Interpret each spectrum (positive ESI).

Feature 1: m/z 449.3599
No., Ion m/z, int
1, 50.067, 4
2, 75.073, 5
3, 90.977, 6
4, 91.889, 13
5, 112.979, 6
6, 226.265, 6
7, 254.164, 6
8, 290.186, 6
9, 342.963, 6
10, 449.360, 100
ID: Tentative composition C26H50NaO4+. Another ion of the same compound would help confirm this. Observed at 466 s.

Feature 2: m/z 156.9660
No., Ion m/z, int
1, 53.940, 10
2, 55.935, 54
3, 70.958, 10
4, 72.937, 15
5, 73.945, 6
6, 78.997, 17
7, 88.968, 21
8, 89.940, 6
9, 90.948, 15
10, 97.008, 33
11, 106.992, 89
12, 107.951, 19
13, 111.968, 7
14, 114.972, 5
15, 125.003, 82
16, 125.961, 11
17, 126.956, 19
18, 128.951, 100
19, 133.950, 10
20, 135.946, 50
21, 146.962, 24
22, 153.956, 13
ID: Reads as inorganic or metal-containing ion. Observed at 562 s.

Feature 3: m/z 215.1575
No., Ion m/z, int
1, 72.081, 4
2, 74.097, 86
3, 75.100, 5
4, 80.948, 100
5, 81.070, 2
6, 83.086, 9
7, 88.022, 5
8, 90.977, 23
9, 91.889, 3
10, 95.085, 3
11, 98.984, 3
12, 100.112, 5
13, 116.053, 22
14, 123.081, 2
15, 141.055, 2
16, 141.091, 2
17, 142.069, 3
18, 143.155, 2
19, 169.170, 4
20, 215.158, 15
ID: Composition C11H23N2S+; not identified further. Observed at 338 s.

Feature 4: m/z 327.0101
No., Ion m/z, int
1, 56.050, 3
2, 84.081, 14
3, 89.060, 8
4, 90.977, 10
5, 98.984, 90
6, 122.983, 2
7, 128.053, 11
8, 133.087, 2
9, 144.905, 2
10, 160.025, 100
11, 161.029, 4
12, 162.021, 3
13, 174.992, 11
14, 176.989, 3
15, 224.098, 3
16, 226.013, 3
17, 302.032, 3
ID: Small ions: 89.060 C4H9O2+, 84.081 C5H10N+. Observed at 403 s.

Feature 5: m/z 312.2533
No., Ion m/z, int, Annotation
1, 67.054, 12, C5H7+
2, 81.070, 11, C6H9+
3, 85.101, 11, C6H13+
4, 90.977, 32, 
5, 95.049, 11, C6H7O+
6, 95.085, 15, C7H11+
7, 107.086, 10, C8H11+
8, 107.967, 7, 
9, 109.101, 21, C8H13+
10, 113.096, 15, C7H13O+ (C11H21NO2 lost)
11, 119.086, 9, C9H11+ (C9H23NO3 lost)
12, 123.081, 10, C8H11O+ (C10H23NO2 lost)
13, 133.102, 9, C10H13+ (C8H21NO3 lost)
14, 148.114, 8, 
15, 165.128, 26, C11H17O+ (C7H17NO2 lost)
16, 177.861, 12, 
17, 204.211, 8, 
18, 277.216, 100, C18H29O2+ (H2O + NH3 lost)
19, 278.220, 20, 
20, 294.242, 15, C18H32NO2+ (H2O lost)
21, 295.227, 63, C18H31O3+ (NH3 lost)
22, 296.230, 12, 
ID: C18H34NO3+; most likely C18H30O3 as [M+NH4]+. No structure assigned. Observed at 321 s.
Ranked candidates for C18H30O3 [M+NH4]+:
8-(5-hexylfuran-2-yl)octanoic acid, CCCCCCc1ccc(CCCCCCCC(=O)O)o1 (0.42)
5-pentyl-2-furannonanoic acid, CCCCCc1ccc(CCCCCCCCC(=O)O)o1 (0.04)
something else (0.54)

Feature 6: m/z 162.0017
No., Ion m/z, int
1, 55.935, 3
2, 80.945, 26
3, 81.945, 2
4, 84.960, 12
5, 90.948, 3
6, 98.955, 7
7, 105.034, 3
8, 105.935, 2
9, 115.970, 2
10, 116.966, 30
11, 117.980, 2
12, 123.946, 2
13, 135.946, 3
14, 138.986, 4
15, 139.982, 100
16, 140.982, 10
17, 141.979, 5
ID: Reads as inorganic or metal-containing ion. Observed at 588 s.

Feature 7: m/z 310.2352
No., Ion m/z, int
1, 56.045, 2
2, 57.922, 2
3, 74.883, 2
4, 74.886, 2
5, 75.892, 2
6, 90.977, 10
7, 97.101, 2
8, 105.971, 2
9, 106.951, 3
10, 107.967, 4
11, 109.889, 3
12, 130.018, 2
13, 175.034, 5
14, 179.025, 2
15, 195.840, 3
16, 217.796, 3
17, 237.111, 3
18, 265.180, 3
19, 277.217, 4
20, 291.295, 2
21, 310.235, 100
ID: Composition C16H33NNaO3+; not identified further. Another ion of the same compound would help confirm this. Observed at 344 s.

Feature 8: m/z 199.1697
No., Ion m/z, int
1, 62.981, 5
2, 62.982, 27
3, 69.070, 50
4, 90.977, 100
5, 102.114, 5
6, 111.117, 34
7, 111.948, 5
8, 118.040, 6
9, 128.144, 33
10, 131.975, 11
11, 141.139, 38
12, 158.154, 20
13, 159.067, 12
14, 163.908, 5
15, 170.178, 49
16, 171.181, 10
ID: C12H23O2+; most likely C12H22O2 as [M+H]+. No structure assigned. Much of the strong signal is not assigned to this ion. Observed at 426 s.

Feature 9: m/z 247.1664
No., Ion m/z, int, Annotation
1, 68.050, 3, 
2, 91.889, 4, 
3, 95.060, 7, C5H7N2+ (C7H12N4 lost)
4, 111.092, 5, C6H11N2+ (C6H8N4 lost)
5, 120.056, 5, C6H6N3+ (C6H13N3 lost)
6, 122.071, 5, C6H8N3+ (C6H11N3 lost)
7, 124.087, 56, C6H10N3+ (C6H9N3 lost)
8, 125.091, 4, 
9, 137.083, 52, C6H9N4+ (C6H10N2 lost)
10, 138.103, 4, C7H12N3+ (C5H7N3 lost)
11, 148.087, 5, C8H10N3+ (C4H9N3 lost)
12, 161.082, 100, C8H9N4+ (C4H10N2 lost)
13, 162.085, 6, 
14, 165.077, 10, 
15, 179.093, 67, 
16, 180.097, 8, 
17, 202.109, 16, C10H12N5+ (C2H7N lost)
18, 205.120, 15, C9H13N6+ (C3H6 lost)
19, 206.140, 5, C10H16N5+ (C2H3N lost)
20, 207.088, 6, 
21, 220.119, 19, 
22, 247.167, 5, precursor
ID: Tentative composition C12H19N6+. Another ion of the same compound would help confirm this. Observed at 486 s.

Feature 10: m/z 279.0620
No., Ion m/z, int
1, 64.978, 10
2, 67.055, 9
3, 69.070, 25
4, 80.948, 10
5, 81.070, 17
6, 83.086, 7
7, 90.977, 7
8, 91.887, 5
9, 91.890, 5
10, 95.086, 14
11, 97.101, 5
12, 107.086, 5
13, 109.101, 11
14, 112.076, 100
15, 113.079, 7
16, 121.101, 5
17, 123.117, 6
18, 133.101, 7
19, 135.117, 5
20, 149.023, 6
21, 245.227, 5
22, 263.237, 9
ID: Small ions: 123.117 C9H15+, 121.101 C9H13+, 109.101 C8H13+, 97.101 C7H13+, 95.086 C7H11+, 83.086 C6H11+, 81.070 C6H9+, 69.070 C5H9+, 67.055 C5H7+. Tentative formulas, best first: C12H11N2O6+, score 0.28. Observed at 371 s.

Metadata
Mass spectrometer: Q Exactive
Study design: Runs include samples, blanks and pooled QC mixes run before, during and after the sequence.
Project: Laboratory UC Berkeley Metabolomics
Keywords: metabolomics, LC/MS
